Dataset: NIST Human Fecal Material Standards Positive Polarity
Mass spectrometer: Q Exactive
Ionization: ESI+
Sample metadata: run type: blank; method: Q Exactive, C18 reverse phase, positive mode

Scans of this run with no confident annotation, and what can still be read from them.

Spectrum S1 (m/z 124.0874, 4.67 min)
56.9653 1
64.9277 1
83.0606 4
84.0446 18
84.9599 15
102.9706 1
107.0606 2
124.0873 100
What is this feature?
Neutral losses: NH3 to 107.0606. Fragment formulas: 107.0606 C6H7N2+, 83.0606 C4H7N2+. Best ion formula, uncertain: C6H10N3+.

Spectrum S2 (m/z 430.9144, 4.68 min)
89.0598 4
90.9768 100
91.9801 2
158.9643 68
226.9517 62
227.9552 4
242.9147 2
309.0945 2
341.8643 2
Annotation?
Likely salt cluster ion: C6H6O12Na7+.

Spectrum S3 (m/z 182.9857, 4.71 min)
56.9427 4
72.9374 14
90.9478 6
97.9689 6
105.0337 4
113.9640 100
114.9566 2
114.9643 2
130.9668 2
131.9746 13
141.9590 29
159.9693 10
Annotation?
Likely inorganic or metal-containing ion.

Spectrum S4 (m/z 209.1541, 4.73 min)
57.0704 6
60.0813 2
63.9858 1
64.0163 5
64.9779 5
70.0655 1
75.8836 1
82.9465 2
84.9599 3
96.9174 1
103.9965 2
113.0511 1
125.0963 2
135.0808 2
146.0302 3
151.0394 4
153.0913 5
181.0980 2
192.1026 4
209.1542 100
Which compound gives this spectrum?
Neutral losses: C4H8 to 153.0913. By mass alone: 60.0813 C3H10N+, 57.0704 C4H9+.

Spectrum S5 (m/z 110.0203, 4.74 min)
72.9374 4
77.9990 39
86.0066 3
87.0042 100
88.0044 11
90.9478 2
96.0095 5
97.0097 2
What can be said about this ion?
Likely magnesium adduct ion: MgC2H4N3O+. This scan alone may not settle the call.

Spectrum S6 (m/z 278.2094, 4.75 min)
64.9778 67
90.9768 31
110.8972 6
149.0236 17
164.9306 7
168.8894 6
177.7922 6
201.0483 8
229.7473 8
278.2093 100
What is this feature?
The ion is C15H29NNaO2+. Another ion of the same compound would help confirm this.

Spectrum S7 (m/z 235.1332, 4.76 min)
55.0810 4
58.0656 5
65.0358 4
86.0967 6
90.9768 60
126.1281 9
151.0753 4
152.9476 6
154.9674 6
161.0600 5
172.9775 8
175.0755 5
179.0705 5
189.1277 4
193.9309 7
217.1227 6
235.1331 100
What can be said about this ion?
By mass alone: 126.1281 C8H16N+, 86.0967 C5H12N+, 58.0656 C3H8N+.

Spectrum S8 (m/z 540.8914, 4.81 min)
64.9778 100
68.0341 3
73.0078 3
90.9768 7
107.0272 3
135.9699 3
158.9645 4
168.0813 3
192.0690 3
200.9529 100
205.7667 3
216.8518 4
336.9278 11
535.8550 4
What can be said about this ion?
Likely inorganic or metal-containing ion.

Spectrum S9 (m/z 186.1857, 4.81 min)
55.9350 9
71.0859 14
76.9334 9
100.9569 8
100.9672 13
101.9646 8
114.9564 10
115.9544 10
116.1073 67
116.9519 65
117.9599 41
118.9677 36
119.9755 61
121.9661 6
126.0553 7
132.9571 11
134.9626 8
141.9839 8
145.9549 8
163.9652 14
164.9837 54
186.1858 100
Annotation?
Likely inorganic or metal-containing ion.

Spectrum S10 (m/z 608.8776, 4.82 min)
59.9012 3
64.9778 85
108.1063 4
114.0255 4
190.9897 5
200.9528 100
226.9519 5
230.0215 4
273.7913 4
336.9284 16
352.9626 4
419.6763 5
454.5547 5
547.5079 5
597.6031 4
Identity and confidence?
Likely inorganic or metal-containing ion.

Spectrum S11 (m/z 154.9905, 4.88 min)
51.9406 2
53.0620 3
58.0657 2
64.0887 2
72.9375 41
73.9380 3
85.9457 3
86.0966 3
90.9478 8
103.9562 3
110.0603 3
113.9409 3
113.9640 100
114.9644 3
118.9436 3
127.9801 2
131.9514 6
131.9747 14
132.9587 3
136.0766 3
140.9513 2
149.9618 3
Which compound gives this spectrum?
Likely inorganic or metal-containing ion.

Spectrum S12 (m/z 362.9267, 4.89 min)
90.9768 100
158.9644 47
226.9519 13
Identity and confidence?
Likely salt cluster ion: C5H5O10Na6+.

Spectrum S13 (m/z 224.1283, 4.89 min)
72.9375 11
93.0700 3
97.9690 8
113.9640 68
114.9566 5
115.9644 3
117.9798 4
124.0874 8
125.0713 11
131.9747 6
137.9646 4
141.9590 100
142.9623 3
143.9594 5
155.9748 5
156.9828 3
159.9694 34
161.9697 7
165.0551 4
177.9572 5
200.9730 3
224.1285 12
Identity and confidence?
Best ion formula, uncertain: C12H18NO3+. This spectrum alone may not be enough to confirm it. Much of the strong signal is not assigned to this ion.

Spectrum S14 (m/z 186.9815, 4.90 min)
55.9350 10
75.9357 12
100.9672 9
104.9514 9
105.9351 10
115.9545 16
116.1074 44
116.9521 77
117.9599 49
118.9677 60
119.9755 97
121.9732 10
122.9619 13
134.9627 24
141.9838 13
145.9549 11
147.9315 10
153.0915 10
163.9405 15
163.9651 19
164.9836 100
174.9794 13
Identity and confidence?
Likely inorganic or metal-containing ion.

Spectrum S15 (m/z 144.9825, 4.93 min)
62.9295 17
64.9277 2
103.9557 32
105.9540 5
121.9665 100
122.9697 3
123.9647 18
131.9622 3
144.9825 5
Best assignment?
Likely inorganic or metal-containing ion.

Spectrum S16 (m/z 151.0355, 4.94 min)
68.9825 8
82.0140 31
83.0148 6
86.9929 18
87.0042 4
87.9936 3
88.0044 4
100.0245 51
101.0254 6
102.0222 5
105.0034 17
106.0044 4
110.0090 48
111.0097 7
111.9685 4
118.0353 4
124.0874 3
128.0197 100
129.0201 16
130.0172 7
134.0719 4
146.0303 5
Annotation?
Likely magnesium adduct ion: MgC5H7N2O2+.

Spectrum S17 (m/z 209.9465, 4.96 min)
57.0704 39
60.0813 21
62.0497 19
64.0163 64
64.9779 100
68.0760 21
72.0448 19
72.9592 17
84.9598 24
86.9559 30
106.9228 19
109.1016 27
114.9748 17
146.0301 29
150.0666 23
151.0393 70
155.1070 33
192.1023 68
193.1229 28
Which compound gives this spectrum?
No confident match or formula.

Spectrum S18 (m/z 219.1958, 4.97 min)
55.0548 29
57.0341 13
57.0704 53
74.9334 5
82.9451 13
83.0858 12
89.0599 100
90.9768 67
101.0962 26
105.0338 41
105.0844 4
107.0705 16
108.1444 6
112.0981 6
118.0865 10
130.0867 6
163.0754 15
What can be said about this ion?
Likely formula C12H26O3 ([M+H]+, ion C12H27O3+). Likely class: Organooxygen compounds.
Chance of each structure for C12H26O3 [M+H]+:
1-[2-(2-butoxyethoxy)ethoxy]butane, CCCCOCCOCCOCCCC 52%
none of these 48%

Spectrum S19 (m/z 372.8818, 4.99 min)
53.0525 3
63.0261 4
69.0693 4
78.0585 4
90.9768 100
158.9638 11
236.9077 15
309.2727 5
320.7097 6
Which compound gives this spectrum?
Likely inorganic or metal-containing ion.

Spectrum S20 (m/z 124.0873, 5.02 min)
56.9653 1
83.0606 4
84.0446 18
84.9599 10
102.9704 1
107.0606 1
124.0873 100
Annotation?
Best ion formula, uncertain: C6H10N3+.

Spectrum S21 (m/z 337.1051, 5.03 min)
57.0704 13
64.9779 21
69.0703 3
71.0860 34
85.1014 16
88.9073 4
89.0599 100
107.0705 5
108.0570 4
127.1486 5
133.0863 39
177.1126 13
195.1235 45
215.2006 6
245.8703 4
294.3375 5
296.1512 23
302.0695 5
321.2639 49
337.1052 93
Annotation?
Likely Diethylene glycol dibenzoate, O=C(OCCOCCOC(=O)c1ccccc1)c1ccccc1 (C18H18O5, [M+Na]+). Likely class: Benzene and substituted derivatives. Another ion of the same compound would help confirm this.

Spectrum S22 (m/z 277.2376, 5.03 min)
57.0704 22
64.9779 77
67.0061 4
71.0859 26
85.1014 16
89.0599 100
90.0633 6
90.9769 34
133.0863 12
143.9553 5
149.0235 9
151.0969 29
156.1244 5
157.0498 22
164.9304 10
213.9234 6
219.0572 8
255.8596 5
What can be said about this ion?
Assigned ions: 151.0969 C6H15O4+, 71.0859 C5H11+. [M+H]+ of C15H32O4; best candidate, uncertain: 2-[2-(2-nonoxyethoxy)ethoxy]ethanol, CCCCCCCCCOCCOCCOCCO.
Chance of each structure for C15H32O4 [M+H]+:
2-[2-(2-nonoxyethoxy)ethoxy]ethanol, CCCCCCCCCOCCOCCOCCO 64%
none of these 36%
